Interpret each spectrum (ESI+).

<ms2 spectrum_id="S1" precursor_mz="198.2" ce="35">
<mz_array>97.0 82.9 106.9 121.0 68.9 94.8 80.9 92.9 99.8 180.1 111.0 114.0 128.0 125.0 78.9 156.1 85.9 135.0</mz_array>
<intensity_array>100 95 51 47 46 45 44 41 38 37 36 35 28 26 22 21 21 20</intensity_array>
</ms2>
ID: Ion formula probably C12H24NO+. The call may need more than this one scan. Eluted at 3877 s.

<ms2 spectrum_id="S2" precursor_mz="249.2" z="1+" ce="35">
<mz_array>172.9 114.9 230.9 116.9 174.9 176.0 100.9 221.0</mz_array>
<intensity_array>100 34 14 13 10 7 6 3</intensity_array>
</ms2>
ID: Ion formula probably C13H29O4+. The call may need more than this one scan. Eluted at 3829 s.

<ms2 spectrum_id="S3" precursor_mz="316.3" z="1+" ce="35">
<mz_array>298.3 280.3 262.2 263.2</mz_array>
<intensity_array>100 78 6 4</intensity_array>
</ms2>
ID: Ion formula probably C18H38NO3+. The call may need more than this one scan. Eluted at 3845 s.

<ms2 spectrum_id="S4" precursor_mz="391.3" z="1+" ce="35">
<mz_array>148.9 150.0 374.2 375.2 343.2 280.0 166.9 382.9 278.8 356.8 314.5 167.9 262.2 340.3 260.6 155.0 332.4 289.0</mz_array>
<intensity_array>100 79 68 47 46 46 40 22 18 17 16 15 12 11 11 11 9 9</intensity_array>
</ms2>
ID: Ion formula probably C24H39O4+. The call may need more than this one scan. Eluted at 3824 s.

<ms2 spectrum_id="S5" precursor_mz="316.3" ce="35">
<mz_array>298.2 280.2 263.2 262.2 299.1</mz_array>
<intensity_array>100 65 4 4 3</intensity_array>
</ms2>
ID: Ion formula probably C18H38NO3+. The call may need more than this one scan. Eluted at 3887 s.

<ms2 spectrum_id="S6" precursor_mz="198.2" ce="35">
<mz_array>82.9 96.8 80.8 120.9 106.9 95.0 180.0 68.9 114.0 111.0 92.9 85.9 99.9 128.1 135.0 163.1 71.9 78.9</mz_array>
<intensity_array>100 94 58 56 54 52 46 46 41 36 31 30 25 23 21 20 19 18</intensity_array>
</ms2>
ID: Ion formula probably C12H24NO+. The call may need more than this one scan. Eluted at 3817 s.

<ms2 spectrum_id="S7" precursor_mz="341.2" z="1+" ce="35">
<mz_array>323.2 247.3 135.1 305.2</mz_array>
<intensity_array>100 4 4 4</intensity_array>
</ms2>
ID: Ion formula probably C23H33O2+. The call may need more than this one scan. Eluted at 3864 s.

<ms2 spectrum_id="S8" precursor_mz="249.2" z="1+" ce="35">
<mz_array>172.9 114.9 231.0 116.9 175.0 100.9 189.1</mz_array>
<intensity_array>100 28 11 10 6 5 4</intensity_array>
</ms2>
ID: Ion formula probably C13H29O4+. The call may need more than this one scan. Eluted at 3883 s.

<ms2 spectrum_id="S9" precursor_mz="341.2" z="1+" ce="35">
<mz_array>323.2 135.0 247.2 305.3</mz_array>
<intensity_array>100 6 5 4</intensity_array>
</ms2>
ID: Ion formula probably C23H33O2+. The call may need more than this one scan. Eluted at 3839 s.

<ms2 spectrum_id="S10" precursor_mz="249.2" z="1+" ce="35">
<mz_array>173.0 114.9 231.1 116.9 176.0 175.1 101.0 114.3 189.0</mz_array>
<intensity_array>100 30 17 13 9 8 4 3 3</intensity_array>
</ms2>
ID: Ion formula probably C13H29O4+. The call may need more than this one scan. Eluted at 3825 s.

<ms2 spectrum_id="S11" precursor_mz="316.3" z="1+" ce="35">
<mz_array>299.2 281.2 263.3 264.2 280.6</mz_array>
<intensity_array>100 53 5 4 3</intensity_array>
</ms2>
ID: Ion formula probably C18H38NO3+. The call may need more than this one scan. Eluted at 3890 s.

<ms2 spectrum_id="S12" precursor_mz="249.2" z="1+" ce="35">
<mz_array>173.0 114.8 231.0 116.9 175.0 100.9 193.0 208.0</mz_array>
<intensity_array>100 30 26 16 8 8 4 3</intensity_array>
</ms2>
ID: Ion formula probably C13H29O4+. The call may need more than this one scan. Eluted at 3891 s.

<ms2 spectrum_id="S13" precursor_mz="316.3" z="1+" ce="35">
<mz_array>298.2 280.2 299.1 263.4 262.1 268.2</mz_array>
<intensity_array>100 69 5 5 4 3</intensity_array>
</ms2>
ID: Ion formula probably C18H38NO3+. The call may need more than this one scan. Eluted at 3841 s.

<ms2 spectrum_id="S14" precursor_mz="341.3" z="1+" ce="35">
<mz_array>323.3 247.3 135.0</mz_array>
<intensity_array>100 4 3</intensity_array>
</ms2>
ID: Ion formula probably C23H33O2+. The call may need more than this one scan. Eluted at 3811 s.

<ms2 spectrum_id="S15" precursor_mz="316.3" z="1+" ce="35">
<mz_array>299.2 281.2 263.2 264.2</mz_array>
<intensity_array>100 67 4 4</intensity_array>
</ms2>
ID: Ion formula probably C18H38NO3+. The call may need more than this one scan. Eluted at 3849 s.

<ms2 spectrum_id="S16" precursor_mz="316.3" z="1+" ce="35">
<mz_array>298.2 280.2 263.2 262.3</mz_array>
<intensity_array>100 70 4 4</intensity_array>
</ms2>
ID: Ion formula probably C18H38NO3+. The call may need more than this one scan. Eluted at 3889 s.

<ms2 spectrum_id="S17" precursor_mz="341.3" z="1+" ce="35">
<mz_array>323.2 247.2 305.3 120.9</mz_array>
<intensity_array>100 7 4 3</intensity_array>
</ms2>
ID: Ion formula probably C23H33O2+. The call may need more than this one scan. Eluted at 3860 s.

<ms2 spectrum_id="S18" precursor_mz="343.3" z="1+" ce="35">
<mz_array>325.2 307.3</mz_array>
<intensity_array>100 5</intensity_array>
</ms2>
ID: Ion formula probably C20H39O2S+. The call may need more than this one scan. Eluted at 3838 s.

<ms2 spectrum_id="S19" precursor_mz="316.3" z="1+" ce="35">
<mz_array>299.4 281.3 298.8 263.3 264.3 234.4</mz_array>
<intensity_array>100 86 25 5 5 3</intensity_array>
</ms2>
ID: Ion formula probably C18H38NO3+. The call may need more than this one scan. Eluted at 3846 s.

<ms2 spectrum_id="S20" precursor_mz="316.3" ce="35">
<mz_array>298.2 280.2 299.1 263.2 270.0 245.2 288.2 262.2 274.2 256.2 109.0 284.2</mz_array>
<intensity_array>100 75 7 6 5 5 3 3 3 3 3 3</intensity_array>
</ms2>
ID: Ion formula probably C18H38NO3+. The call may need more than this one scan. Eluted at 3871 s.

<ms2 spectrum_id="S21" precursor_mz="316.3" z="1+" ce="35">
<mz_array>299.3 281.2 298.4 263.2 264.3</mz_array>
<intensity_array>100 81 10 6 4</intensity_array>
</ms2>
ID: Ion formula probably C18H38NO3+. The call may need more than this one scan. Eluted at 3852 s.
Possible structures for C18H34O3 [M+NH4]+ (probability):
  10-Oxooctadecanoic acid, CCCCCCCCC(=O)CCCCCCCCC(=O)O 0.19
  FA 18:1+1O, CCCCCCCCC1OC1CCCCCCCC(=O)O 0.17
  not listed 0.64

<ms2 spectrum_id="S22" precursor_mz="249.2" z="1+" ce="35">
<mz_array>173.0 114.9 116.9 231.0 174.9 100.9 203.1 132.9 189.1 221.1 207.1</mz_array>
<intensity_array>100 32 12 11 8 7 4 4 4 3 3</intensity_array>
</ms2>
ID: Ion formula probably C13H29O4+. The call may need more than this one scan. Eluted at 3857 s.

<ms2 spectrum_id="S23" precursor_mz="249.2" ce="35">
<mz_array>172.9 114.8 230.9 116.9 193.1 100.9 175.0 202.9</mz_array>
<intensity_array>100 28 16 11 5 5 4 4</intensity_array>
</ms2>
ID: Ion formula probably C13H29O4+. The call may need more than this one scan. Eluted at 3853 s.

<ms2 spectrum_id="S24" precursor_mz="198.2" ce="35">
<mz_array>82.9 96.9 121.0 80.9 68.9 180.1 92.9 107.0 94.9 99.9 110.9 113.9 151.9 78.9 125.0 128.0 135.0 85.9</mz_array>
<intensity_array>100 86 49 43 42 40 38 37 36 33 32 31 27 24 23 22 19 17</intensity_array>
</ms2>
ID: Ion formula probably C12H24NO+. The call may need more than this one scan. Eluted at 3820 s.

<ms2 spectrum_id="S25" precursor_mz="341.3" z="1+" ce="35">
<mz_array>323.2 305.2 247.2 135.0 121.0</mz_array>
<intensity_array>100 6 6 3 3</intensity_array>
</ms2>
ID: Ion formula probably C23H33O2+. The call may need more than this one scan. Eluted at 3867 s.

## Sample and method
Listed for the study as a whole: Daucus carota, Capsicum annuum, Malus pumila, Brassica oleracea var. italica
MS platform: LTQ-FT (Thermo Fisher Scientific)
Sample: tissue: shoot; organism: Brassica rapa var. pekinensis; isolate: KDRI2022_SE62_KP005
Dataset: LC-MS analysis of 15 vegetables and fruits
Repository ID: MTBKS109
